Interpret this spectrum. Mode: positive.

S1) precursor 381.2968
strong (>30%): 381.2961 [C21H42NaO4+ (precursor)]
medium (5-30%): 81.0700 [C6H9+] 95.0852 [C7H11+] 109.1012 [C8H13+] 363.3246
weak (<5%): 83.0856 [C6H11+] 91.0919 107.0849 [C8H11+] 119.9828 183.1738 [C12H23O+ (loss of C9H19NaO3)] 314.0203
Ion formula probably C21H42NaO4+. Retention time: 412 s.

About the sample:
Species: Homo sapiens
Instrument: Q Exactive
Material: tooth powder
Method: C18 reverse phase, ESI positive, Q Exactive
Clinical group: no disease reported
Extract: methanol-water (1:1)
Project: phase2 1000 teeth
